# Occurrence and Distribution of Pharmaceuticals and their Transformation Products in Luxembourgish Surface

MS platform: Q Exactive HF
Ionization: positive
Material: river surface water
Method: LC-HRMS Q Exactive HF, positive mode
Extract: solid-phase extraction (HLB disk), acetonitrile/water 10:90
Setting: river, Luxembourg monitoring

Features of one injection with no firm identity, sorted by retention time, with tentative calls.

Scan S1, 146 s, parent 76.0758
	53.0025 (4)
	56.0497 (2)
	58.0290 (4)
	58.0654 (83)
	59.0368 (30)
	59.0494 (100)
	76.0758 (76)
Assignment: Ion C3H10NO+, likely [M+H]+ of C3H9NO; structure open. Class: Organonitrogen compounds.
Ranked candidates for C3H9NO [M+H]+: Alaninol, CC(N)CO, p=0.19; 3-Amino-1-propanol, NCCCO, p=0.06; 1-Amino-2-propanol, CC(O)CN, p=0.04; none of these, p=0.71
Peak formulas, by exact mass: 58.0654 = C3H8N+ (loss of H2O); 59.0494 = C3H7O+ (loss of NH3); 76.0758 = C3H10NO+ precursor

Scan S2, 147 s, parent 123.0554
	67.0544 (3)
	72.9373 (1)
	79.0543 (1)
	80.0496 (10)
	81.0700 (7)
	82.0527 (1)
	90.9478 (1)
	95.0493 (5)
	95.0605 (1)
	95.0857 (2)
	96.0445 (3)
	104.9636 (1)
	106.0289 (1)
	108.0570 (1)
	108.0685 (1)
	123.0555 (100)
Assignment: Likely Nicotinamide, NC(=O)c1cccnc1 (C6H6N2O, [M+H]+).
Ranked candidates for C6H6N2O [M+H]+: Nicotinamide, NC(=O)c1cccnc1, p=0.80; none of these, p=0.20
Peak formulas, by exact mass: 67.0544 = C5H7+ (loss of CN2O); 80.0496 = C5H6N+ (loss of HNCO); 95.0605 = C5H7N2+ (loss of CO); 96.0445 = C5H6NO+ (loss of HCN); 106.0289 = C6H4NO+ (loss of NH3); 123.0555 = C6H7N2O+ precursor

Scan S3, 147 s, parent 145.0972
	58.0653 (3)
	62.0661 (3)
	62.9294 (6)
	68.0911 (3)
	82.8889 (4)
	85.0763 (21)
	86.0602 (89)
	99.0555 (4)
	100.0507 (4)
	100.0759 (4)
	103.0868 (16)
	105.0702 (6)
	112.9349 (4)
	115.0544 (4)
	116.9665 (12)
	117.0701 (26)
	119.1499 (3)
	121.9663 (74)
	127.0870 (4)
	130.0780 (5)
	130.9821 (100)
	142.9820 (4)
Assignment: Losses from the precursor: C2H2O to 103.0868, C2H4O2 to 85.0763. Low-mass fragments fit 103.0868 C4H11N2O+, 86.0602 C4H8NO+, 85.0763 C4H9N2+.

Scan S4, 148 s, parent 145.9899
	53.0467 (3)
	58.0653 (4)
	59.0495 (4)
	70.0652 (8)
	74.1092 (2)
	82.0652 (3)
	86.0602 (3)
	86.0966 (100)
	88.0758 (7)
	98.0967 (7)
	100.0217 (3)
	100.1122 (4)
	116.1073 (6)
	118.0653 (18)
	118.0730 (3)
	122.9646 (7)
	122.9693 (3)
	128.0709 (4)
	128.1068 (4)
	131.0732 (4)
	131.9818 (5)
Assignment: Not annotated.

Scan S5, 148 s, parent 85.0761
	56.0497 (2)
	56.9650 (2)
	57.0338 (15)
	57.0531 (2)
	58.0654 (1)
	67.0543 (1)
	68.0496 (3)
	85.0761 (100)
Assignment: Composition C4H9N2+; not identified further. A better scan would help confirm this.

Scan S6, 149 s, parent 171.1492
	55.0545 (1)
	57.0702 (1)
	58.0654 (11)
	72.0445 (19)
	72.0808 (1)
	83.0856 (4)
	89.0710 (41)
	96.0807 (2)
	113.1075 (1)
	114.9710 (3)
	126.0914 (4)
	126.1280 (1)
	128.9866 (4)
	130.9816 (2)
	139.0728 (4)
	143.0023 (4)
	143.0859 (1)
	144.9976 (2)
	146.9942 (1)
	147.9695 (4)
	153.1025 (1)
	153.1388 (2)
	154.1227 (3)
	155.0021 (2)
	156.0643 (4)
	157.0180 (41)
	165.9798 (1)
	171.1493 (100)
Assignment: [M+H]+ of C9H18N2O; best candidate, uncertain: 3-Cyclohexyl-1,1-dimethylurea, CN(C)C(=O)NC1CCCCC1.
Ranked candidates for C9H18N2O [M+H]+: 3-Cyclohexyl-1,1-dimethylurea, CN(C)C(=O)NC1CCCCC1, p=0.51; none of these, p=0.49
Peak formulas, by exact mass: 58.0654 = C3H8N+; 72.0445 = C3H6NO+ (loss of C6H13N); 83.0856 = C6H11+ (loss of C3H8N2O); 89.0710 = C3H9N2O+ (loss of C6H10); 96.0807 = C6H10N+ (loss of C3H9NO); 126.0914 = C7H12NO+ (loss of C2H7N); 153.1388 = C9H17N2+ (loss of H2O); 154.1227 = C9H16NO+ (loss of NH3); 171.1493 = C9H19N2O+ precursor

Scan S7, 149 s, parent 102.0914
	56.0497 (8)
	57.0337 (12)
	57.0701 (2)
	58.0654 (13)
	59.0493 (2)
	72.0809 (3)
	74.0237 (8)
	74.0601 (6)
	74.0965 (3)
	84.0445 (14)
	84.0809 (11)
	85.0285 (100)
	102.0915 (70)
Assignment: Tentative composition C5H12NO+. A better scan would help confirm this.

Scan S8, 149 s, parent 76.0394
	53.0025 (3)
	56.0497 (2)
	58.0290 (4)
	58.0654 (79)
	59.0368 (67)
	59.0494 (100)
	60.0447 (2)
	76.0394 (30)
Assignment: Composition C2H6NO2+; not identified further. Some main peaks are unassigned, so the spectrum may be mixed.

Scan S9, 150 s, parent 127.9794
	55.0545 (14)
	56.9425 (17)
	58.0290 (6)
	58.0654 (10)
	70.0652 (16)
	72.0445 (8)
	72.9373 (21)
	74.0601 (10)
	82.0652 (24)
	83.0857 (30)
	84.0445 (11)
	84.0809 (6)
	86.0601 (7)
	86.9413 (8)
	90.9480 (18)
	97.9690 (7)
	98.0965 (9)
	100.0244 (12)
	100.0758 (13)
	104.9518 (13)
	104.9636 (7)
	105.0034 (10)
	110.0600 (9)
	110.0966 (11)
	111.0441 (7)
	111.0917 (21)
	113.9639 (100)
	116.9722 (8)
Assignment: Likely iron adduct ion: FeC3H6NO+.

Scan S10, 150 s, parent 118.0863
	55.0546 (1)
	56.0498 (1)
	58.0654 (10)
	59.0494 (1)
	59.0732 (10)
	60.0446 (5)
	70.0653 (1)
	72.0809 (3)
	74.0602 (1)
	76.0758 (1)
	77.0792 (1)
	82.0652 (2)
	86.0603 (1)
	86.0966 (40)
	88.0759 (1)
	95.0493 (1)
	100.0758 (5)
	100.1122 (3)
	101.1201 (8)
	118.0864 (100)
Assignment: Composition C5H12NO2+; not identified further.

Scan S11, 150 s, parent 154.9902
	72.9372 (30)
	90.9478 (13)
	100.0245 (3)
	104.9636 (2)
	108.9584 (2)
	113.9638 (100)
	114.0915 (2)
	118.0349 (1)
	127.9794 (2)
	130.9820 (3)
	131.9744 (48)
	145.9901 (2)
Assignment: Reads as inorganic or metal-containing ion.

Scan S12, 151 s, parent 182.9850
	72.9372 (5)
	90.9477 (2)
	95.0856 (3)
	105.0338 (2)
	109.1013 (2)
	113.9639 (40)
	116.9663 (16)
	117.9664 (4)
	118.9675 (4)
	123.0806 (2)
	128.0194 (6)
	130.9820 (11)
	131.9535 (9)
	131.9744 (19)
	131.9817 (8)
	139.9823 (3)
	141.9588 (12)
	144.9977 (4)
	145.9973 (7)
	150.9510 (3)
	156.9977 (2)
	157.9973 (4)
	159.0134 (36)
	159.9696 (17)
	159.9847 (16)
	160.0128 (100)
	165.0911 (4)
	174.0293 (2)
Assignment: Likely iron adduct ion: FeC5H7N2O2+. A better scan would help confirm this.

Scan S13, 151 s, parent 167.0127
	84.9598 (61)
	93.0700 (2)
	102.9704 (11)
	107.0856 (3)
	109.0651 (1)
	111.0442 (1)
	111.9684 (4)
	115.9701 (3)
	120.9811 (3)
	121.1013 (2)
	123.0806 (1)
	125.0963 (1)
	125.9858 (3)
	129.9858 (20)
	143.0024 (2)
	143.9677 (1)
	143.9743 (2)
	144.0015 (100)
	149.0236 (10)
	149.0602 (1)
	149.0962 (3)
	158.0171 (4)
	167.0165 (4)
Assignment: Reads as inorganic or metal-containing ion. A better scan would help confirm this.

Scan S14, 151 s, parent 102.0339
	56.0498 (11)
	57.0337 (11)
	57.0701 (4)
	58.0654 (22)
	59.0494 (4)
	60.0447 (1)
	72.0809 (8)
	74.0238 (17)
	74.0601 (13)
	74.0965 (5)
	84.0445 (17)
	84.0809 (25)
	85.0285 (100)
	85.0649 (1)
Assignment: Tentative composition C7H4N+. Another ion of the same compound would help confirm this. Some main peaks are unassigned, so the spectrum may be mixed.

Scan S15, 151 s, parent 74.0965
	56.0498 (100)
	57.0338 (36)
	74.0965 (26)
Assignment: Composition C4H12N+; not identified further.

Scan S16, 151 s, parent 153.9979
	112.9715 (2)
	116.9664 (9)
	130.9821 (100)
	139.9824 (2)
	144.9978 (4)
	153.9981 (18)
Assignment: Reads as inorganic or metal-containing ion.

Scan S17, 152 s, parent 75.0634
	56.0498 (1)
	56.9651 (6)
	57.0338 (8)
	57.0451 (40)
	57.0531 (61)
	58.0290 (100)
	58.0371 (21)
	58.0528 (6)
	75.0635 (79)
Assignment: Composition C3H8NO+; not identified further. The selected precursor is its M+1 isotope peak.

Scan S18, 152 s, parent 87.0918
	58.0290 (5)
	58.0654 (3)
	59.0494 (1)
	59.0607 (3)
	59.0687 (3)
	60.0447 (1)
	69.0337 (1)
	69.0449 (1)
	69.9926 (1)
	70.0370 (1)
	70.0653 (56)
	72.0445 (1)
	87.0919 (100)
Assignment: [M+H]+ of C4H10N2; best candidate, uncertain: Piperazine, C1CNCCN1.
Ranked candidates for C4H10N2 [M+H]+: Piperazine, C1CNCCN1, p=0.68; pyrrolidin-3-amine, NC1CCNC1, p=0.04; none of these, p=0.28
Peak formulas, by exact mass: 58.0654 = C3H8N+ (loss of CH3N); 59.0607 = C2H7N2+ (loss of C2H4); 70.0653 = C4H8N+ (loss of NH3); 87.0919 = C4H11N2+ precursor

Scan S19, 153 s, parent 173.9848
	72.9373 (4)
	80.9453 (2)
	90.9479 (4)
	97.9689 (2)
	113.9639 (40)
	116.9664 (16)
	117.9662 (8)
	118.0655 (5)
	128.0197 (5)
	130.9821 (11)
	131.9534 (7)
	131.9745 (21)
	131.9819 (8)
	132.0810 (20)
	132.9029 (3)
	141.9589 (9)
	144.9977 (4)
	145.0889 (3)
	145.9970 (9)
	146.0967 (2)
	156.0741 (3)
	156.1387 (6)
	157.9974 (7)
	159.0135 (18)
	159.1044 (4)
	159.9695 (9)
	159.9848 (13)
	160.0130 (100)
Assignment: Likely iron adduct ion: FeC4H8NO3+. A better scan would help confirm this.
